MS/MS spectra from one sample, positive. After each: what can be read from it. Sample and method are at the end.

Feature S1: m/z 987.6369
large [over 30%]:
104.106 [C5H14NO+]	184.072 [C5H15NO4P+]
medium [10 to 30%]:
86.096 [C5H12N+]	494.321
small [up to 10%]:
60.080 [C3H10N+]	71.072	124.999 [C2H6O4P+]	258.109	311.257	476.311
Assignment: Ion formula probably C48H97N2O14P2+. Likely class: Glycerophospholipids. (p = 0.88). tR 779 s.

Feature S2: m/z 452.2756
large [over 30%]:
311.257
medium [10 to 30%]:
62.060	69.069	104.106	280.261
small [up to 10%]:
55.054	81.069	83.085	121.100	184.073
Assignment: Composition C21H43NO7P+; not identified further. tR 780 s.

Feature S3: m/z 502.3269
large [over 30%]:
86.095 [C5H12N+]	361.272 [C23H37O3+]	502.326 [precursor]
medium [10 to 30%]:
67.053 [C5H7+]	81.069 [C6H9+]	95.085 [C7H11+]	124.999 [C2H6O4P+]	163.014 [C5H8O4P+]	299.060	443.254 [C23H40O6P+]
Assignment: Ion formula probably C26H49NO6P+. A better scan would help confirm this. (p = 0.74). tR 780 s.

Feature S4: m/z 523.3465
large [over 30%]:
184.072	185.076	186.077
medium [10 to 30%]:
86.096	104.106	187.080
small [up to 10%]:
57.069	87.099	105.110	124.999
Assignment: Small ions: 104.106 C5H14NO+, 86.096 C5H12N+. Often a marker: 104.106 (choline); isomers are possible. tR 780 s.

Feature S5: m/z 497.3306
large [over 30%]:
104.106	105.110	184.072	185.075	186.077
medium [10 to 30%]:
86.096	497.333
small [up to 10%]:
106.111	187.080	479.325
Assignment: Small ions: 104.106 C5H14NO+, 86.096 C5H12N+. Often a marker: 104.106 (choline); isomers are possible. tR 780 s.

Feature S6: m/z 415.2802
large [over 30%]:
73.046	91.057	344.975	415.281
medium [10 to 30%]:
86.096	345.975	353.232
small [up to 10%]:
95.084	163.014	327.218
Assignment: Small ions: 95.084 C7H11+, 86.096 C5H12N+. Often a marker: 86.096 (leucine or isoleucine immonium); isomers are possible. tR 781 s.

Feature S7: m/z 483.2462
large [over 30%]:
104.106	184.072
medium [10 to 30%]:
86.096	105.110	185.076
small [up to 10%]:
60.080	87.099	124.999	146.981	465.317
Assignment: Small ions: 104.106 C5H14NO+, 86.096 C5H12N+, 60.080 C3H10N+. Often a marker: 104.106 (choline); isomers are possible. tR 781 s.

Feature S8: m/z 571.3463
large [over 30%]:
184.072
medium [10 to 30%]:
86.096 [C5H12N+]	104.106 [C5H14NO+]	185.076
small [up to 10%]:
60.080 [C3H10N+]	87.099	105.110	124.999	186.077	571.352
Assignment: Ion formula probably C27H53N2NaO7P+. Another ion of the same compound would help confirm this. (p = 0.69). tR 781 s.

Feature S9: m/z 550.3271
large [over 30%]:
86.096 [C5H12N+]	104.106 [C5H14NO+]	163.014 [C5H8O4P+]	550.328 [precursor]
medium [10 to 30%]:
93.069 [C7H9+]	120.965	124.999 [C2H6O4P+]	184.072 [C5H15NO4P+]	491.267
small [up to 10%]:
164.007
Assignment: Ion formula probably C30H49NO6P+. Likely class: Glycerophospholipids. (p = 0.64). tR 782 s.
Possible structures for C30H49NO6P [M]+ (probability): CCC=CCC=CCC=CCC=CCC=CCC=CCCC(=O)OCC1COP(=O)(OCC[N+](C)(C)C)O1 (in silico), p=0.09; not listed, p=0.91

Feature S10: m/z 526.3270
large [over 30%]:
86.096 [C5H12N+]	526.327 [precursor]
medium [10 to 30%]:
124.999 [C2H6O4P+]	163.015 [C5H8O4P+]	181.025 [C5H10O5P+]	184.072 [C5H15NO4P+]
small [up to 10%]:
67.054 [C5H7+]	71.072	91.054 [C7H7+]	119.085 [C9H11+]
Assignment: Tentatively the lipid LPC 20:4 (C28H50NO7P, [M+H-H2O]+). Another ion of the same compound would help confirm this. (p = 0.53). tR 782 s.

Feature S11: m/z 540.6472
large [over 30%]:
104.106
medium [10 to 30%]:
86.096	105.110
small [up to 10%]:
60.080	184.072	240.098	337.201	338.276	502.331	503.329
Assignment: Small ions: 104.106 C5H14NO+, 86.096 C5H12N+. Often a marker: 104.106 (choline); isomers are possible. tR 783 s.

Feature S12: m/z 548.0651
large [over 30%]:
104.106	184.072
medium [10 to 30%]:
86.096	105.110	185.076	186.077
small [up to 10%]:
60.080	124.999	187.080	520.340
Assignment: Small ions: 104.106 C5H14NO+, 86.096 C5H12N+, 60.080 C3H10N+. Often a marker: 104.106 (choline); isomers are possible. Formula candidates: C15H24N3O15P2+ (76% of fragment height). tR 783 s.

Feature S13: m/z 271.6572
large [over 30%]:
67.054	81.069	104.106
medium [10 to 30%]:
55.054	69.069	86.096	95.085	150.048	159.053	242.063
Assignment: Small ions: 69.069 C5H9+, 67.054 C5H7+, 55.054 C4H7+. tR 784 s.

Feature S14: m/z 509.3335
large [over 30%]:
104.106 [C5H14NO+]	146.981	184.072 [C5H15NO4P+]	227.199 [C14H27O2+]
small [up to 10%]:
67.054 [C5H7+]	81.069 [C6H9+]	86.096 [C5H12N+]	89.059	337.210	363.288
Assignment: Composition C24H50N2O7P+; not identified further. A better scan would help confirm this. (p = 0.93). tR 784 s.
Possible structures for C24H49N2O7P [M+H]+ (probability): CCCCCCCCCCCCCCCC(=O)NC(COP(=O)([O-])OCC[N+](C)(C)C)C(=O)O, p=0.11; not listed, p=0.89

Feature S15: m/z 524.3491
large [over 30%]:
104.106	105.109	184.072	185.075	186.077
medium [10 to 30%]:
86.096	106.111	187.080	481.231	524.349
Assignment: Small ions: 104.106 C5H14NO+, 86.096 C5H12N+. Often a marker: 104.106 (choline); isomers are possible. tR 785 s.

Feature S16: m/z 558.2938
large [over 30%]:
104.106 [C5H14NO+]
medium [10 to 30%]:
86.096 [C5H12N+]	499.220 [C23H41KO7P+]
small [up to 10%]:
89.059	133.085	184.073	319.193	337.203	502.248	558.291 [precursor]
Assignment: Tentatively the lipid LPC 18:2 (C26H50NO7P, [M+K]+). (p = 0.57). tR 785 s.

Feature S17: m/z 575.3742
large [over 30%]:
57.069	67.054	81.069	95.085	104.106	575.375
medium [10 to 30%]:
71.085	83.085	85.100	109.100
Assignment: Small ions: 109.100 C8H13+, 104.106 C5H14NO+, 95.085 C7H11+, 85.100 C6H13+, 83.085 C6H11+, 81.069 C6H9+, 71.085 C5H11+, 67.054 C5H7+, 57.069 C4H9+. Often a marker: 104.106 (choline); isomers are possible. tR 785 s.

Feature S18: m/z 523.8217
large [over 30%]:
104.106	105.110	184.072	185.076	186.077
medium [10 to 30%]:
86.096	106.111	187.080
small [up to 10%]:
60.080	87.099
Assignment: Small ions: 104.106 C5H14NO+, 86.096 C5H12N+, 60.080 C3H10N+. Often a marker: 104.106 (choline); isomers are possible. tR 785 s.

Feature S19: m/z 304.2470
large [over 30%]:
69.069 [C5H9+]	111.116 [C8H15+]
medium [10 to 30%]:
55.054 [C4H7+]	104.106	184.072
small [up to 10%]:
56.964	71.049 [C4H7O+]	86.096	131.001	199.168
Assignment: Tentatively 2,2,4-Trimethyl-1,3-pentadienol diisobutyrate, CC(C)C(=O)OCC(C)(C)C(OC(=O)C(C)C)C(C)C or a related isomer (C16H30O4, [M+NH4]+). (p = 0.68). tR 786 s.
Possible structures for C16H30O4 [M+NH4]+ (probability): 2,2,4-Trimethyl-1,3-pentadienol diisobutyrate, CC(C)C(=O)OCC(C)(C)C(OC(=O)C(C)C)C(C)C, p=0.46; (3-butanoyloxy-2,2,4-trimethylpentyl) butanoate, CCCC(=O)OCC(C)(C)C(OC(=O)CCC)C(C)C, p=0.06; not listed, p=0.48

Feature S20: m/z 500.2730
large [over 30%]:
184.072	185.076	186.077	187.080	457.230 [C21H39NaO7P+]
medium [10 to 30%]:
86.096 [C5H12N+]	104.106 [C5H14NO+]	120.965	337.272 [C21H37O3+]	439.221
Assignment: Composition C23H44NNaO7P+; not identified further. Likely class: Glycerophospholipids. (p = 0.91). tR 786 s.

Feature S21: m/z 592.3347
large [over 30%]:
104.106 [C5H14NO+]	533.261 [C27H43NaO7P+]
medium [10 to 30%]:
86.095 [C5H12N+]	146.980 [C2H5NaO4P+]
small [up to 10%]:
60.080	67.053	93.069	387.287	409.269	592.334 [precursor]
Assignment: Tentatively the lipid LPC 22:5 (C30H52NO7P, [M+Na]+). (p = 0.57). tR 787 s.

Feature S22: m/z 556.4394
large [over 30%]:
89.059 [C4H9O2+]	133.085 [C6H13O3+]
medium [10 to 30%]:
177.111 [C8H17O4+]	371.226 [C16H35O9+]
small [up to 10%]:
57.069 [C4H9+]	71.085 [C5H11+]	86.096	87.044 [C4H7O2+]	104.106	221.137 [C10H21O5+]
Assignment: Likely Octaethylene glycol monododecyl ether, CCCCCCCCCCCCOCCOCCOCCOCCOCCOCCOCCOCCO or a close isomer (C28H58O9, [M+NH4]+). Likely class: Organooxygen compounds. (p = 0.74). tR 787 s.
Possible structures for C28H58O9 [M+NH4]+ (probability): Octaethylene glycol monododecyl ether, CCCCCCCCCCCCOCCOCCOCCOCCOCCOCCOCCOCCO, p=0.74; not listed, p=0.26

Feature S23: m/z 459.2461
large [over 30%]:
146.981 [C2H5NaO4P+]	313.272 [C19H37O3+]
medium [10 to 30%]:
57.069 [C4H9+]	71.085 [C5H11+]	85.100 [C6H13+]	459.246 [precursor]
small [up to 10%]:
57.033 [C3H5O+]	81.069 [C6H9+]	83.085 [C6H11+]	95.085 [C7H11+]
Assignment: Ion formula probably C21H41NaO7P+. May be an in-source fragment. (p = 0.59). tR 787 s.

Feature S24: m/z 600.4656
large [over 30%]:
89.059 [C4H9O2+]	133.085 [C6H13O3+]
medium [10 to 30%]:
57.070 [C4H9+]	177.111 [C8H17O4+]
small [up to 10%]:
71.085 [C5H11+]	86.096	104.106	184.073	315.276	587.944
Assignment: Likely Polidocanol, CCCCCCCCCCCCOCCOCCOCCOCCOCCOCCOCCOCCOCCO or a close isomer (C30H62O10, [M+NH4]+). Likely class: Organooxygen compounds. (p = 0.90). tR 787 s.
Possible structures for C30H62O10 [M+NH4]+ (probability): Polidocanol, CCCCCCCCCCCCOCCOCCOCCOCCOCCOCCOCCOCCOCCO, p=0.90; not listed, p=0.10

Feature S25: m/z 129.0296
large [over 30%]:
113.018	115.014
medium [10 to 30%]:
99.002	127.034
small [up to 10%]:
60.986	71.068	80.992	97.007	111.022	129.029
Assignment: Reads as magnesium adduct ion (MgC6H5N2+). (p = 0.91). tR 788 s.

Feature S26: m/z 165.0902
large [over 30%]:
67.054 [C5H7+]	122.072 [C8H10O+•]	137.095 [C9H13O+]	165.090 [precursor]
medium [10 to 30%]:
86.992	91.053 [C7H7+]	105.002	109.100 [C8H13+]	119.018	119.085 [C9H11+]
Assignment: Composition C10H13O2+; not identified further. A better scan would help confirm this. (p = 0.95). tR 788 s.

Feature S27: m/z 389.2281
large [over 30%]:
55.054 [C4H7+]	67.054 [C5H7+]	69.069 [C5H9+]	81.033 [C5H5O+]	81.069 [C6H9+]	93.069 [C7H9+]	95.085 [C7H11+]	105.069 [C8H9+]	353.247	371.256
Assignment: Ion C21H34NaO5+, likely [M+Na]+ of C21H34O5; structure open. (p = 0.91). tR 789 s.

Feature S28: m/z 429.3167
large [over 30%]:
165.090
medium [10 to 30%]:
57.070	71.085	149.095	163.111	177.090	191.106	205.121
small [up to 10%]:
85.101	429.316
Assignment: Reads as siloxane background ion. A better scan would help confirm this. (p = 0.93). tR 789 s.

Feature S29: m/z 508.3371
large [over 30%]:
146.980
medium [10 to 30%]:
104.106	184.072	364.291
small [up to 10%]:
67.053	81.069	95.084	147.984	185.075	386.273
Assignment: Ion formula probably C25H51NO7P+. tR 789 s.

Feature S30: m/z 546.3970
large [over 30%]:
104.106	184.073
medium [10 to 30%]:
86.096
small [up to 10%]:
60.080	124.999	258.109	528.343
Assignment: Small ions: 104.106 C5H14NO+, 86.096 C5H12N+, 60.080 C3H10N+. Often a marker: 104.106 (choline); isomers are possible. tR 790 s.

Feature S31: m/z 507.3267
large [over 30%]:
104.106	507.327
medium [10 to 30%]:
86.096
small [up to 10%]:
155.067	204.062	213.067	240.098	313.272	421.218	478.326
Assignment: Ion formula probably C25H49NO7P+. The selected precursor is its M+1 isotope peak. (p = 0.51). tR 791 s.

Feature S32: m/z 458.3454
large [over 30%]:
146.981	313.272 [C19H37O3+]
medium [10 to 30%]:
57.069 [C4H9+]	71.085 [C5H11+]	85.100 [C6H13+]	89.059	121.064 [C8H9O+]	133.085	315.179 [C16H27O6+]
small [up to 10%]:
165.090 [C10H13O2+]
Assignment: Ion formula probably C25H48NO6+. This spectrum alone may not be enough to confirm it. (p = 0.58). tR 791 s.
Possible structures for C25H44O6 [M+NH4]+ (probability): CCCCCCCCCc1ccc(OCCOCCOCCOCCOCCO)cc1, p=0.15; not listed, p=0.85

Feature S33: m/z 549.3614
large [over 30%]:
86.096 [C5H12N+]	104.106 [C5H14NO+]	105.109	184.072 [C5H15NO4P+]	185.075	186.077 [C11H10N2O+•]
medium [10 to 30%]:
60.080 [C3H10N+]	187.079	549.363 [precursor]
small [up to 10%]:
124.999 [C2H6O4P+]
Assignment: Ion formula probably C27H54N2O7P+. Another ion of the same compound would help confirm this. (p = 0.74). tR 791 s.

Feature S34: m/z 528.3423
large [over 30%]:
86.095 [C5H12N+]	104.106 [C5H14NO+]	528.341 [precursor]
medium [10 to 30%]:
124.999 [C2H6O4P+]	163.014 [C5H8O4P+]	181.024 [C5H10O5P+]	184.072 [C5H15NO4P+]	387.287 [C25H39O3+]
small [up to 10%]:
71.072	469.268 [C25H42O6P+]
Assignment: Ion formula probably C28H51NO6P+. Likely class: Glycerophospholipids. (p = 0.85). tR 791 s.

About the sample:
Sample origin: Homo sapiens
Acquired on: Orbitrap Fusion Lumos
Preparation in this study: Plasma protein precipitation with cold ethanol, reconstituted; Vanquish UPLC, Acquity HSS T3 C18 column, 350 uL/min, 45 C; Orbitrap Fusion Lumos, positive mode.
Sample: material: plasma (NIST SRM 1950); method: C18 HSS T3, positive mode; extract: cold ethanol protein precipitation
Project: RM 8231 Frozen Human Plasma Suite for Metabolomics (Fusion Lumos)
